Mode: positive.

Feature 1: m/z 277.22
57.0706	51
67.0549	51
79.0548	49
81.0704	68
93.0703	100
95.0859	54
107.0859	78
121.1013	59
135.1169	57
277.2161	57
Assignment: By mass alone: 67.0549 C5H7+, 57.0706 C4H9+. Elutes at 5.5 min.

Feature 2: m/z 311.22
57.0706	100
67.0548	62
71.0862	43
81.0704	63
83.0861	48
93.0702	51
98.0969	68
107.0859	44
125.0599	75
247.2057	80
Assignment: By mass alone: 107.0859 C8H11+, 98.0969 C6H12N+, 93.0702 C7H9+, 83.0861 C6H11+, 81.0704 C6H9+, 71.0862 C5H11+, 67.0548 C5H7+, 57.0706 C4H9+. Elutes at 5.6 min.

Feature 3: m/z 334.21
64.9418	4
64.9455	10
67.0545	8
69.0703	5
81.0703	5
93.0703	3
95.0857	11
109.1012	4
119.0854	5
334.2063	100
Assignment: By mass alone: 119.0854 C9H11+, 109.1012 C8H13+, 95.0857 C7H11+, 93.0703 C7H9+, 81.0703 C6H9+, 69.0703 C5H9+, 67.0545 C5H7+. Elutes at 5.5 min.

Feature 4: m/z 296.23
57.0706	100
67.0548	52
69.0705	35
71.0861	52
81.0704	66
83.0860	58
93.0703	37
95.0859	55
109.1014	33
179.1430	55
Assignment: Composition C18H31O3+; not identified further. What was isolated is the M+1 isotope of that ion. Elutes at 5.5 min.

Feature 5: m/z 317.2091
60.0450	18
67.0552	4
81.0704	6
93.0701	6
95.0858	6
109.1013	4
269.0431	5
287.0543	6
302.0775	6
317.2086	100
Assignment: By mass alone: 109.1013 C8H13+, 95.0858 C7H11+, 93.0701 C7H9+, 81.0704 C6H9+, 67.0552 C5H7+, 60.0450 C2H6NO+. Elutes at 5.6 min.

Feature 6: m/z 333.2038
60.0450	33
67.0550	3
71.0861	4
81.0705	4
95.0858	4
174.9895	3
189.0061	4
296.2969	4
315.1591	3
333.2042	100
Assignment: By mass alone: 95.0858 C7H11+, 81.0705 C6H9+, 71.0861 C5H11+, 67.0550 C5H7+, 60.0450 C2H6NO+. Elutes at 5.4 min.

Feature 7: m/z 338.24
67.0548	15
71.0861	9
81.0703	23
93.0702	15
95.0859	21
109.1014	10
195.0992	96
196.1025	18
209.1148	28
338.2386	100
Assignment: Best ion formula, uncertain: C20H33O4+. What was isolated is the M+1 isotope of that ion. Elutes at 5.3 min.

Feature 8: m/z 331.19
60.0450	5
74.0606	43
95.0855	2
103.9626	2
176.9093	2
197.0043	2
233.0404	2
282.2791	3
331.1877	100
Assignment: By mass alone: 74.0606 C3H8NO+, 60.0450 C2H6NO+. Elutes at 5.6 min.

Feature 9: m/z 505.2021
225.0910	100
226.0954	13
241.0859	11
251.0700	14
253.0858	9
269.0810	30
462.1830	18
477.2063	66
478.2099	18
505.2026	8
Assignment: Not annotated. Elutes at 5.3 min.

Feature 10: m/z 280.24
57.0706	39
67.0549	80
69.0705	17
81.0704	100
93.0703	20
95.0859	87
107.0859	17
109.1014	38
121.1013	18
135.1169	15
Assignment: By mass alone: 135.1169 C10H15+, 121.1013 C9H13+, 109.1014 C8H13+, 107.0859 C8H11+, 95.0859 C7H11+, 93.0703 C7H9+, 81.0704 C6H9+, 69.0705 C5H9+, 67.0549 C5H7+, 57.0706 C4H9+. Elutes at 5.6 min.

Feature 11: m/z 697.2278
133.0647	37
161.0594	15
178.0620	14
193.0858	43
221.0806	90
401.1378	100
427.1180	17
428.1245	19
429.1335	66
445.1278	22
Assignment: Unknown. Elutes at 5.3 min.

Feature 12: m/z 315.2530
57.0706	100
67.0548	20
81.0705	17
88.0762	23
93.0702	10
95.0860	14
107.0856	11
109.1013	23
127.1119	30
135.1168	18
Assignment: By mass alone: 109.1013 C8H13+, 107.0856 C8H11+, 95.0860 C7H11+, 93.0702 C7H9+, 88.0762 C4H10NO+, 81.0705 C6H9+, 67.0548 C5H7+, 57.0706 C4H9+. Elutes at 5.3 min.

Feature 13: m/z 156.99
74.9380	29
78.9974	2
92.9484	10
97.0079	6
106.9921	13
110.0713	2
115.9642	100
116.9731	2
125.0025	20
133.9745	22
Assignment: Likely inorganic or metal-containing ion. A better scan would help confirm this. Elutes at 5.7 min.

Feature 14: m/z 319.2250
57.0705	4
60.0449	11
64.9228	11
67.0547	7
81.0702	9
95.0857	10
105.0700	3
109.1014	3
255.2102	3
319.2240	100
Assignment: By mass alone: 109.1014 C8H13+, 105.0700 C8H9+, 95.0857 C7H11+, 81.0702 C6H9+, 67.0547 C5H7+, 60.0449 C2H6NO+, 57.0705 C4H9+. Elutes at 5.7 min.

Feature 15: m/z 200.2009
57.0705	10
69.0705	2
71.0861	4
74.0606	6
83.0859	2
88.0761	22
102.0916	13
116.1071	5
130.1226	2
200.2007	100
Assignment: By mass alone: 88.0761 C4H10NO+, 83.0859 C6H11+, 74.0606 C3H8NO+, 71.0861 C5H11+, 69.0705 C5H9+, 57.0705 C4H9+. Elutes at 5.4 min.

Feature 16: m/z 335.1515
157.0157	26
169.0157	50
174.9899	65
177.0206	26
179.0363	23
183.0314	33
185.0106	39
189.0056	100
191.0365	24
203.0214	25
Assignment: Likely nickel adduct ion: NiC16H27N3O+. Elutes at 5.7 min.

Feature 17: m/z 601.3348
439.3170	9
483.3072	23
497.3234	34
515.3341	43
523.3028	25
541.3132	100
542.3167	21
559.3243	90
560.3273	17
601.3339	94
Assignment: Not annotated. Elutes at 5.6 min.

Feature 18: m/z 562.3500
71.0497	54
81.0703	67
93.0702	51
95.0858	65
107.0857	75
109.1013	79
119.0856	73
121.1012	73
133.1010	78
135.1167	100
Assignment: By mass alone: 135.1167 C10H15+, 133.1010 C10H13+, 121.1012 C9H13+, 119.0856 C9H11+, 109.1013 C8H13+, 107.0857 C8H11+, 95.0858 C7H11+, 93.0702 C7H9+, 81.0703 C6H9+, 71.0497 C4H7O+. Elutes at 5.6 min.

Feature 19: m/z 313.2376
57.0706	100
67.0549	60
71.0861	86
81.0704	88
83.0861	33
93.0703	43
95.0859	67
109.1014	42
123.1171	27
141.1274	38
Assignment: By mass alone: 123.1171 C9H15+, 109.1014 C8H13+, 95.0859 C7H11+, 93.0703 C7H9+, 83.0861 C6H11+, 81.0704 C6H9+, 71.0861 C5H11+, 67.0549 C5H7+, 57.0706 C4H9+. Elutes at 5.6 min.

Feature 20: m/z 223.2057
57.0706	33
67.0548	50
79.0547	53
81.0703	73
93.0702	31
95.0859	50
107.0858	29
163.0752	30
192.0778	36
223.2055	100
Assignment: By mass alone: 107.0858 C8H11+, 95.0859 C7H11+, 93.0702 C7H9+, 81.0703 C6H9+, 79.0547 C6H7+, 67.0548 C5H7+, 57.0706 C4H9+. Elutes at 5.7 min.

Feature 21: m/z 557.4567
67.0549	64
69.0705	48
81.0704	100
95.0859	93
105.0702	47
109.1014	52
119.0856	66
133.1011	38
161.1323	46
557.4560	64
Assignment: By mass alone: 161.1323 C12H17+, 133.1011 C10H13+, 119.0856 C9H11+, 109.1014 C8H13+, 105.0702 C8H9+, 95.0859 C7H11+, 81.0704 C6H9+, 69.0705 C5H9+, 67.0549 C5H7+. Elutes at 5.7 min.

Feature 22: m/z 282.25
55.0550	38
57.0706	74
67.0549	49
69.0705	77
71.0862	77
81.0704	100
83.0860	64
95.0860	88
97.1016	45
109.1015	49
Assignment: By mass alone: 81.0704 C6H9+, 71.0862 C5H11+, 69.0705 C5H9+, 67.0549 C5H7+, 57.0706 C4H9+, 55.0550 C4H7+. Elutes at 5.4 min.

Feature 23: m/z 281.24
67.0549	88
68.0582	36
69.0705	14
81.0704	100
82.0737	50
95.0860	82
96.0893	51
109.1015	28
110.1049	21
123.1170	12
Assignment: By mass alone: 81.0704 C6H9+, 69.0705 C5H9+, 67.0549 C5H7+. Elutes at 5.7 min.

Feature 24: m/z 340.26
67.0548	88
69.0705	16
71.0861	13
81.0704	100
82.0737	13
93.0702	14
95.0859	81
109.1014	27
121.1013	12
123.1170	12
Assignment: By mass alone: 123.1170 C9H15+, 121.1013 C9H13+, 109.1014 C8H13+, 95.0859 C7H11+, 93.0702 C7H9+, 81.0704 C6H9+, 71.0861 C5H11+, 69.0705 C5H9+, 67.0548 C5H7+. Elutes at 5.5 min.

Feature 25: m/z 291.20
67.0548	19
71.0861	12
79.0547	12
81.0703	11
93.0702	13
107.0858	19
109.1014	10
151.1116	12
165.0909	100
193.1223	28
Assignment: By mass alone: 81.0703 C6H9+, 79.0547 C6H7+, 71.0861 C5H11+, 67.0548 C5H7+. Elutes at 5.6 min.

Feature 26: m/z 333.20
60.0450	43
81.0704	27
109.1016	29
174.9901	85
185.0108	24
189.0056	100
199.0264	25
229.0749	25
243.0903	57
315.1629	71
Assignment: By mass alone: 109.1016 C8H13+, 81.0704 C6H9+, 60.0450 C2H6NO+. Elutes at 5.3 min.

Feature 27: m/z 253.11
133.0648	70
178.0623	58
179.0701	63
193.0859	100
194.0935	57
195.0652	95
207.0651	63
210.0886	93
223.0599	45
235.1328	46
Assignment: Likely metal adduct ion. Elutes at 5.6 min.

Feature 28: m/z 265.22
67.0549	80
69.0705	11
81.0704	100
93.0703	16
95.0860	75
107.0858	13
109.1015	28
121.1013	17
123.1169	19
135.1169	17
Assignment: No confident match or formula. Elutes at 5.4 min.

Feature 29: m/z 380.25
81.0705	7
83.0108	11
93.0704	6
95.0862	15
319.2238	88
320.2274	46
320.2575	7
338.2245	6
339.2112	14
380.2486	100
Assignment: Best ion formula, uncertain: C20H36NaO5+. What was isolated is the M+1 isotope of that ion. Elutes at 5.4 min.

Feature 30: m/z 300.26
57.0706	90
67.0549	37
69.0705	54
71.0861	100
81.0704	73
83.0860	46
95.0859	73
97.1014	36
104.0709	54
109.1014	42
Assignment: Best ion formula, uncertain: C18H35O3+. What was isolated is the M+1 isotope of that ion. Elutes at 5.4 min.

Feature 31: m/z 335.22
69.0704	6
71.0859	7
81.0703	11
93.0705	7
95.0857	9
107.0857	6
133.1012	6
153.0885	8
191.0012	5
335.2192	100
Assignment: By mass alone: 133.1012 C10H13+, 107.0857 C8H11+, 95.0857 C7H11+, 93.0705 C7H9+, 81.0703 C6H9+, 71.0859 C5H11+, 69.0704 C5H9+. Elutes at 5.3 min.

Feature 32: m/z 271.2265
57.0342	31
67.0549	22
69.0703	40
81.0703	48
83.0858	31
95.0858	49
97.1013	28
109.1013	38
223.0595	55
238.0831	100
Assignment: By mass alone: 109.1013 C8H13+, 97.1013 C7H13+, 95.0858 C7H11+, 83.0858 C6H11+, 81.0703 C6H9+, 69.0703 C5H9+, 67.0549 C5H7+, 57.0342 C3H5O+. Elutes at 5.7 min.

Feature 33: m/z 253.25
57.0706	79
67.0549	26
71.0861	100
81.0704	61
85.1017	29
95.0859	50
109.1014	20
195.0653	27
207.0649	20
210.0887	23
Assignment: Unknown. Elutes at 5.4 min.

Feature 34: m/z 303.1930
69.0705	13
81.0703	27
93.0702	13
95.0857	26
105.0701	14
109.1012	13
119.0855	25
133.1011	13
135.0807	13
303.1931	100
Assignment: By mass alone: 133.1011 C10H13+, 119.0855 C9H11+, 109.1012 C8H13+, 105.0701 C8H9+, 95.0857 C7H11+, 93.0702 C7H9+, 81.0703 C6H9+, 69.0705 C5H9+. Elutes at 5.7 min.

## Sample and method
Species: Euphorbiaceae
MS platform: Q-Exactive Plus
Preparation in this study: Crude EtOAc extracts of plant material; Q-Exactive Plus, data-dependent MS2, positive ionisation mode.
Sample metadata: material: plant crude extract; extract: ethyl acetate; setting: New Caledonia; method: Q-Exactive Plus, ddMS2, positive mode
Dataset: New Caledonian Euphorbiaceae part1
